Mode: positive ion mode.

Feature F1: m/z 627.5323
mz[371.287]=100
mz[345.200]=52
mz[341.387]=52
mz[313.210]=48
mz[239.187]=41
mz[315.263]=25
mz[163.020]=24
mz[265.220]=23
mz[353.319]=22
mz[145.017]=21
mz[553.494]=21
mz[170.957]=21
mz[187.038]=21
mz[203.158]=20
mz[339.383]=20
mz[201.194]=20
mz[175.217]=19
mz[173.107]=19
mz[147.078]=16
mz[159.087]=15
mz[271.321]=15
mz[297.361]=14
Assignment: Best ion formula, uncertain: C41H71O4+. Retention 48.7 min.

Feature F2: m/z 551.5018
mz[551.503]=100 = C35H67O4+ precursor
mz[95.085]=53 = C7H11+
mz[109.101]=39 = C8H13+
mz[239.237]=26 = C16H31O+
mz[123.117]=21 = C9H15+
mz[97.101]=18 = C7H13+
mz[137.132]=10 = C10H17+
mz[221.226]=6 = C16H29+
mz[111.117]=5 = C8H15+
mz[151.148]=5 = C11H19+
mz[125.132]=4 = C9H17+
mz[165.163]=3 = C12H21+
mz[351.308]=2
mz[179.179]=2
mz[499.227]=1
mz[350.305]=1
mz[139.148]=1
mz[99.117]=1
mz[99.080]=1
mz[271.247]=1
mz[257.246]=1
mz[270.245]=1
Assignment: The ion is C35H67O4+. Retention 49.2 min.

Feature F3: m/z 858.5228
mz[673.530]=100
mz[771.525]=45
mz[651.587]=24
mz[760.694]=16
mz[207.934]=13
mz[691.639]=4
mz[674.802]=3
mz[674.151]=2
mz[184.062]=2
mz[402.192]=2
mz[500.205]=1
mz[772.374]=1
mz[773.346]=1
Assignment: Ion C46H78NNaO10P+, likely [M+Na]+ of C46H78NO10P; structure open. Likely class: Glycerophospholipids. A better scan would help confirm this. Retention 49.2 min.

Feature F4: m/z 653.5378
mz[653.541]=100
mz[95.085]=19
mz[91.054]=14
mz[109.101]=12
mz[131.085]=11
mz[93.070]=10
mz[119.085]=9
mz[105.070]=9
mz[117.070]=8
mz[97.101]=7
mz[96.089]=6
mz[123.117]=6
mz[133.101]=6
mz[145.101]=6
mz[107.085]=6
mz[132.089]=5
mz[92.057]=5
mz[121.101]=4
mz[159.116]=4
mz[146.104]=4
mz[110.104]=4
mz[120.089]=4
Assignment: Small ions: 159.116 C12H15+, 145.101 C11H13+, 133.101 C10H13+, 131.085 C10H11+, 123.117 C9H15+, 121.101 C9H13+, 119.085 C9H11+, 117.070 C9H9+, 109.101 C8H13+, 107.085 C8H11+, 105.070 C8H9+, 97.101 C7H13+, 95.085 C7H11+, 93.070 C7H9+, 91.054 C7H7+. Retention 49.3 min.

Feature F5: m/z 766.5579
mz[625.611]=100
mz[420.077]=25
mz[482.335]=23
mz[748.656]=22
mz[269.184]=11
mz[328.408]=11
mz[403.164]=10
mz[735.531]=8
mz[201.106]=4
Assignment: Best ion formula, uncertain: C40H81NO10P+. Retention 49.3 min.

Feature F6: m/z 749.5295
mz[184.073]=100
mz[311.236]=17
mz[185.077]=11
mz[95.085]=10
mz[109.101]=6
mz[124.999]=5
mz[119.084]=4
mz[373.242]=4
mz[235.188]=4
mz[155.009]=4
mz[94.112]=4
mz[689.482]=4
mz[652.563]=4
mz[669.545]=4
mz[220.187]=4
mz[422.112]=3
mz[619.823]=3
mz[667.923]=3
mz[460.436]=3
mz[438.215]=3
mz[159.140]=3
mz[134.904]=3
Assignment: Small ions: 109.101 C8H13+, 95.085 C7H11+. Retention 49.5 min.

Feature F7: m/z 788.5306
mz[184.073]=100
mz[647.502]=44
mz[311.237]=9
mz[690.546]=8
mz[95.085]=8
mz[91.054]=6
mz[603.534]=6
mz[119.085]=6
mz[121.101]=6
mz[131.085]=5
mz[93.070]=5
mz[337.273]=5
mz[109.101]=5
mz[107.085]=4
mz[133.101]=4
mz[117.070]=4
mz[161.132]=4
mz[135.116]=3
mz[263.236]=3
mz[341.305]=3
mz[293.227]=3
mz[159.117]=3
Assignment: Small ions: 131.085 C10H11+, 121.101 C9H13+, 119.085 C9H11+, 95.085 C7H11+, 93.070 C7H9+, 91.054 C7H7+. Retention 49.5 min.

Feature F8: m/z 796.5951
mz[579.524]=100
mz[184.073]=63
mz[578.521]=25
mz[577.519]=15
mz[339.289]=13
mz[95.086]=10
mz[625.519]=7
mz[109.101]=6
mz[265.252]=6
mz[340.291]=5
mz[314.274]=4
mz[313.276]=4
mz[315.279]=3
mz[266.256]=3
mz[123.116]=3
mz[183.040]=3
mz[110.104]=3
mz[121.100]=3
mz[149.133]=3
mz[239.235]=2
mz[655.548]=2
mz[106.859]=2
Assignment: Small ions: 109.101 C8H13+, 95.086 C7H11+. Retention 49.7 min.

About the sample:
Organism: Mus musculus
MS platform: LTQ Orbitrap Velos
Material: brain cortex
Method: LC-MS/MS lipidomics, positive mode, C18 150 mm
Time: 1 days
Extract: MPLEx chloroform/methanol, lipid phase
Treatment: wild-type West Nile virus
Strain: C57BL/6J
Study: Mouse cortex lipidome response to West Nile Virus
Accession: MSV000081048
